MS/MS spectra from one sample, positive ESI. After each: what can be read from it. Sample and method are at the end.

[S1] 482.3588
482.359 100 precursor
480.343 67
184.072 31
104.108 23 C5H14NO+
125.000 18
339.287 10 C21H39O3+ loss of C3H14NO3P
181.023 8
166.062 5 C5H13NO3P+
340.290 5
240.096 4
462.298 3
308.291 3
185.072 3
313.267 3
Annotation?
Probably LPC O-16:0, C24H52NO6P, as [M+H]+. tR 476 s.

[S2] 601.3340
341.302 100 C21H41O3+
342.307 25
583.316 21
155.010 17 C3H8O5P+
584.327 14
565.306 13
421.272 10 C21H42O6P+ loss of C6H12O6
343.302 9
422.289 8
335.069 6
261.036 5 C6H14O9P+
Identity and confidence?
Probably LPI 18:0, C27H53O12P, as [M+H]+. tR 492 s.

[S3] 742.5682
184.072 100
742.569 54 precursor
146.980 17
740.555 12
683.494 6 C39H72O7P+ loss of C3H9N
537.519 6
538.534 5 C38H68N+
125.001 4
605.538 3
185.079 3
560.484 3
279.265 3
684.503 3
559.496 2
What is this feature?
A weak lead: PC O-34:3, C42H80NO7P, [M+H]+. A better scan would help confirm this. tR 671 s.

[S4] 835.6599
184.071 100
146.980 45
835.667 44 precursor
652.592 29
653.606 25
629.543 11
833.597 8
185.078 8
833.652 8
651.530 7
776.598 6 C44H84NNaO6P+ loss of C3H9N
631.555 4
650.578 4
What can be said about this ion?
Tentative composition C47H93N2NaO6P+. A better scan would help confirm this. tR 672 s.

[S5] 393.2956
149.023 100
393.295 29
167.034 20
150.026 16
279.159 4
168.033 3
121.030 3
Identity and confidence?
Likely formula C22H42O4 ([M+Na]+, ion C22H42NaO4+). tR 691 s.

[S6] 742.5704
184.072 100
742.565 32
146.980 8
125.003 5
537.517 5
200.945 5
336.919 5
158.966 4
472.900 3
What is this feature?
Likely formula C42H80NO7P ([M+H]+, ion C42H81NO7P+). Class: Glycerophospholipids. A better scan would help confirm this. tR 703 s.

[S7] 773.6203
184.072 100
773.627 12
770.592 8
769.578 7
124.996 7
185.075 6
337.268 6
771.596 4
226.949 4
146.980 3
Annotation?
Probably PC O-36:2, C44H86NO7P, as [M+H]+. What was isolated is the M+1 isotope of that ion. tR 710 s.

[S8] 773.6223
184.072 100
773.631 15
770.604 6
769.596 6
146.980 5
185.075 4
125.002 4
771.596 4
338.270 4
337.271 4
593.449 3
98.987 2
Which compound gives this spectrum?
A weak lead: PC O-36:2, C44H86NO7P, [M+H]+. What was isolated is the M+1 isotope of that ion. tR 712 s.

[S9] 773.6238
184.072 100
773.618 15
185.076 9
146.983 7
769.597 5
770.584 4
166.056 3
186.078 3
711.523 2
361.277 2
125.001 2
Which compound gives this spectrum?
A weak lead: PC O-36:2, C44H86NO7P, [M+H]+. What was isolated is the M+1 isotope of that ion. tR 723 s.

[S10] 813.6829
184.072 100
339.287 24 C21H39O3+
813.684 18 precursor
361.272 17
362.276 6
146.981 5
185.077 4
363.288 4
340.288 3
125.000 3
811.647 3
200.953 3
810.603 3
623.499 2
Which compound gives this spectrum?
Probably SM 42:2;O2, C47H93N2O6P, as [M+H]+. tR 724 s.

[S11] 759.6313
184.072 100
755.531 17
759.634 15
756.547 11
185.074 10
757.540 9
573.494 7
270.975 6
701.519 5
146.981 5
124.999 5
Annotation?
Likely formula C43H87N2O6P ([M+H]+, ion C43H88N2O6P+). Class: Sphingolipids. A better scan would help confirm this. tR 735 s.

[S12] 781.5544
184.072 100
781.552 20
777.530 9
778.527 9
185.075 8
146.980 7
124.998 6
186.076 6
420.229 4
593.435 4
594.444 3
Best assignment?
Probably PC 36:5, C44H78NO8P, as [M+H]+. What was isolated is the M+1 isotope of that ion. tR 739 s.

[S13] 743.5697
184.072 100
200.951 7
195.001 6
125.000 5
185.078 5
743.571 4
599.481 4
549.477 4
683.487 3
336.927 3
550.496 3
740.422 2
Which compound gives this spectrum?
Tentative composition C41H80N2O7P+. This ion alone may not settle the call. tR 739 s.

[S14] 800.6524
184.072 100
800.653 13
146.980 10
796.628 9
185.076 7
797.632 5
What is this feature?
Tentative composition C46H91NO7P+. Class: Glycerophospholipids. tR 742 s.

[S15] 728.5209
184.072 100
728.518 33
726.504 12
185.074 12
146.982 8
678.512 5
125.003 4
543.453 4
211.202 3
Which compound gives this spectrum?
Likely formula C40H74NO8P ([M+H]+, ion C40H75NO8P+). Class: Glycerophospholipids. tR 743 s.

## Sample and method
Species: Homo sapiens
Mass spectrometer: maXis
Study design: Explanted lungs from three cystic fibrosis patients were sectioned and the tissue pieces extracted for untargeted LC-MS/MS metabolomics. The aim was to map the chemical environments, including drugs and microbial metabolites, within and between lungs.
Sample: clinical group: cystic fibrosis; extract: ethyl acetate:methanol:water 2:2:1; material: lung tissue
Project: Cystic Fibrosis Human lung tissue
Repository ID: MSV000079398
